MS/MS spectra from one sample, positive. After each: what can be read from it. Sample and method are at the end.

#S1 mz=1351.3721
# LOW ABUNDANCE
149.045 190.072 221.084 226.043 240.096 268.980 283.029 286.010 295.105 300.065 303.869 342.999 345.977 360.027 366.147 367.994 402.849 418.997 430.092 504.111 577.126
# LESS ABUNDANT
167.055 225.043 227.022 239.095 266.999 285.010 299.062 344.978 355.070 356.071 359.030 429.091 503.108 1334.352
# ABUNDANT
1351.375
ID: Likely siloxane background ion. Retention time: 1052 s.

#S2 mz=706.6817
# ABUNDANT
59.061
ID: Low-mass fragments fit 59.061 C2H7N2+. Candidate ion formulas, none certain: C44H88N3O3+ (score 0.10, explains 69%). Retention time: 965 s.

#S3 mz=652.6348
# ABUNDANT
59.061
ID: Low-mass fragments fit 59.061 C2H7N2+. Candidate ion formulas, none certain: C40H82N3O3+ (score 0.25, explains 57%). Retention time: 967 s.

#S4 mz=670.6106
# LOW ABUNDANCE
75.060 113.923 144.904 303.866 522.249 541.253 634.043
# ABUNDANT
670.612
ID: Ion formula C42H81NNaO3+; adduct and structure open. This ion alone may not settle the call. Retention time: 965 s.

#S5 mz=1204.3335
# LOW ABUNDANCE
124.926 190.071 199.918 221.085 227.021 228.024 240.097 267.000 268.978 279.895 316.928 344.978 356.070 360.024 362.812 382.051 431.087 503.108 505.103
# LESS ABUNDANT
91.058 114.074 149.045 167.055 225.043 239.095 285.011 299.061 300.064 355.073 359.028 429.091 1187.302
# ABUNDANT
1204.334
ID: Likely siloxane background ion. Retention time: 1029 s.

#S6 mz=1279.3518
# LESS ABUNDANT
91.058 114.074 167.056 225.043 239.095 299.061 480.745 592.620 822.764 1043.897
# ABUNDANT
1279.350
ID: Likely siloxane background ion. This scan alone may not settle the call. Retention time: 1043 s.

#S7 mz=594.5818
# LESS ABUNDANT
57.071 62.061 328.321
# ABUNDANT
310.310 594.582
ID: Ion formula C38H76NO3+; adduct and structure open. This scan alone may not settle the call. Retention time: 967 s.

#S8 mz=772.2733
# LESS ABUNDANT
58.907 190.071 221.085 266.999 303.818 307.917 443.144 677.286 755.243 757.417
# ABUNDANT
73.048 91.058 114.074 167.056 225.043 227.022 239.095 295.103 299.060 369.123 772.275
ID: Likely siloxane background ion. Retention time: 957 s.

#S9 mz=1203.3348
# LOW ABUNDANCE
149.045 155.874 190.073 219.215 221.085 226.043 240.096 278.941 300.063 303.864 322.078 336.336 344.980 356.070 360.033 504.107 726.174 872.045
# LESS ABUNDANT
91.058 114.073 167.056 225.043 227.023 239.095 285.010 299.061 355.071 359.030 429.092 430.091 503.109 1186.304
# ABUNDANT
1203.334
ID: Likely siloxane background ion. Retention time: 1029 s.

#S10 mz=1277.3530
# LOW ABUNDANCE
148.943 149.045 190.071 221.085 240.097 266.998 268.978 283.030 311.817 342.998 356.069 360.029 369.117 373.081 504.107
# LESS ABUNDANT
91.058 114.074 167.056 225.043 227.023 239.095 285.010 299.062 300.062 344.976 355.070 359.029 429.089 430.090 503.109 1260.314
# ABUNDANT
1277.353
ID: Likely siloxane background ion. Retention time: 1041 s.

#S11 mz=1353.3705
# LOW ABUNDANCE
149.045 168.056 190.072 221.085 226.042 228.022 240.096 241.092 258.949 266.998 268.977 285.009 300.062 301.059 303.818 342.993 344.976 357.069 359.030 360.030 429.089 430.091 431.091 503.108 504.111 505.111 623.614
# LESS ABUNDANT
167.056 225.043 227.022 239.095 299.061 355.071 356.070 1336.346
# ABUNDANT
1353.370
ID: Likely siloxane background ion. Retention time: 1052 s.

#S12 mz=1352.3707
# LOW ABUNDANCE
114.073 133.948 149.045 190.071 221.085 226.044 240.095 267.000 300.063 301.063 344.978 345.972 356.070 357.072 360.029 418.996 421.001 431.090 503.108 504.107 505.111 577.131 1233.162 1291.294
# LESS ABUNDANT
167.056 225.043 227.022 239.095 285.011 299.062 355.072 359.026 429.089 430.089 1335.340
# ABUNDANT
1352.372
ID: Likely siloxane background ion. Retention time: 1052 s.

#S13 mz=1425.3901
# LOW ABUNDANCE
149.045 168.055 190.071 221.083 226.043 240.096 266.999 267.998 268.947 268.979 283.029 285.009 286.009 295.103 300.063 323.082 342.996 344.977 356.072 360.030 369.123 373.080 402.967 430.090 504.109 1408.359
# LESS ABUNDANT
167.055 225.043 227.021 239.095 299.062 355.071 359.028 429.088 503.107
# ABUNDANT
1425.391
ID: Likely siloxane background ion. Retention time: 1062 s.

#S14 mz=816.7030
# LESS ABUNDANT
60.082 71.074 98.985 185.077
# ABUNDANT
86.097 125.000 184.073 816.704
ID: Probably SM 42:1;O2, C47H95N2O6P, as [M+H]+. The selected precursor is its M+1 isotope peak. Retention time: 954 s.

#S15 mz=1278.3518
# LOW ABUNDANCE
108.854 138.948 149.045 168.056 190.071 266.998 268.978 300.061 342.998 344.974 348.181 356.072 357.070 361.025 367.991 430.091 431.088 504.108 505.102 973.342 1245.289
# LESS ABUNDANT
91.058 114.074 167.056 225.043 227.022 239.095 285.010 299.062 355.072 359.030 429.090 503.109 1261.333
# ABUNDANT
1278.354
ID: Likely siloxane background ion. Retention time: 1041 s.

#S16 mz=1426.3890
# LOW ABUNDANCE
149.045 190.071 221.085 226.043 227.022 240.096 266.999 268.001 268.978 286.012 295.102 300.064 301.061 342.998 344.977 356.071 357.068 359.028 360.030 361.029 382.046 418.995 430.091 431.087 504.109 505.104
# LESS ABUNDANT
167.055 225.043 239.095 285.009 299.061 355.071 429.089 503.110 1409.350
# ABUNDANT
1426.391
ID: Likely siloxane background ion. Retention time: 1062 s.

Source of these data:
Organism or sample type: Mus musculus
Mass spectrometer: Thermo Q Exactive HF hybrid Orbitrap
Treatment: DON (6-diazo-5-oxo-L-norleucine)
Material: Cultured cells
Run details: chromatography: HILIC; WatersTM CSH-C18 (2.1 x100 mm, 1.7 μm)
Title: Targeting Pancreatic Cancer Metabolic Dependencies through Glutamine Antagonism (Lipidomics mus musculus)
Accession: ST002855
